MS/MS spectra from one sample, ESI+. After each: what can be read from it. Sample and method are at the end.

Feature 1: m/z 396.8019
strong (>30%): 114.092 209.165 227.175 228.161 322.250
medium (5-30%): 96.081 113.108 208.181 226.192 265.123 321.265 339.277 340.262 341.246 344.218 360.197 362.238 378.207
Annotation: By mass alone: 114.092 C6H12NO+, 113.108 C6H13N2+, 96.081 C6H10N+. Observed at 3.6 min.

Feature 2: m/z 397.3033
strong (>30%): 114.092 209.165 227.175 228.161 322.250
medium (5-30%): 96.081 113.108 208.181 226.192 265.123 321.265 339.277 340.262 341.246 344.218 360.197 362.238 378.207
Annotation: By mass alone: 114.092 C6H12NO+, 113.108 C6H13N2+, 96.081 C6H10N+. Observed at 3.6 min.

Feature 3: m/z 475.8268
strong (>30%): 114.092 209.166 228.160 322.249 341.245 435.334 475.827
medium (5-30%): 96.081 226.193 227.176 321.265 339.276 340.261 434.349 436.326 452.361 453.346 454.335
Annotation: By mass alone: 114.092 C6H12NO+, 96.081 C6H10N+. Observed at 3.7 min.

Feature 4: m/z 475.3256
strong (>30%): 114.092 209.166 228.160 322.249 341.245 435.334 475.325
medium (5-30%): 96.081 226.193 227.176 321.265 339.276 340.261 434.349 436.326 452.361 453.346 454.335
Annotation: Likely O=C1CCCCCNC(=O)CCCCCNC(=O)CCCCCNC(=O)CCCCCN1 (C24H44N4O4, [M+Na]+). Likely class: Lactams. Another ion of the same compound would help confirm this. (p = 0.73). Observed at 3.7 min.
Annotated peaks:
  475.325: C24H44N4NaO4+ (precursor)
  435.334: C24H43N4O3+
  321.265: C18H33N4O+
  228.160: C12H22NO3+
  209.166: C12H21N2O+
  114.092: C6H12NO+
  96.081: C6H10N+

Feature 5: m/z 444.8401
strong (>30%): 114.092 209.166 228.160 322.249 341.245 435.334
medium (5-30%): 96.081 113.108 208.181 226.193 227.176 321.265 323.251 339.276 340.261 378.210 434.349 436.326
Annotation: By mass alone: 114.092 C6H12NO+, 96.081 C6H10N+. Observed at 3.7 min.

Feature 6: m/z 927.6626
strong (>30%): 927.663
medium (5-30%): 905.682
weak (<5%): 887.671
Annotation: Ion formula C48H88N8NaO8+; adduct and structure open. Another ion of the same compound would help confirm this. Observed at 3.7 min.

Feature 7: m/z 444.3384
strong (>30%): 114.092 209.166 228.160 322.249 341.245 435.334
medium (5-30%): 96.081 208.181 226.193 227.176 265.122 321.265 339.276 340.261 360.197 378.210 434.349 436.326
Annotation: By mass alone: 114.092 C6H12NO+, 96.081 C6H10N+. Observed at 3.7 min.

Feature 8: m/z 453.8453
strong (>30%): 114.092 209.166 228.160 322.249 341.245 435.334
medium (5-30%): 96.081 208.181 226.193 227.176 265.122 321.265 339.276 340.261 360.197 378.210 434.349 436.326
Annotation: By mass alone: 114.092 C6H12NO+, 96.081 C6H10N+. Observed at 3.7 min.

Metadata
Species: Bacillus
Mass spectrometer: Waters Vion IMS QTof
Study design: Fermentation broths of 20 Bacillus strains were tested for antibacterial activity against a highly lethal Vibrio strain. Strains fall into two phylogenetic groups (B1 and B2), with B2 showing stronger inhibition. Metabolomics with PCA and OPLS-DA was used to find biomarkers of the active group.
Preparation in this study: Broth supernatant extracted with ethyl acetate, dried, resuspended in 1:1 acetonitrile:water with 1% formic acid, diluted in methanol, filtered. UPLC BEH C18 reversed phase, low pH, Vion IMS QTof.
Material: fermentation broth supernatant
Strain: Bacillus phylogenetic group B1
Extract: ethyl acetate
Run details: chromatography: Reversed phase; ACQUITY UPLC BEH C18 (50 x 2.1mm,1.7um)
Project: Metabolomics and Molecular Networking-Guided Screening of Bacillus-Derived Bioactive Compounds Against a Highly Lethal Vibrio Species
Accession: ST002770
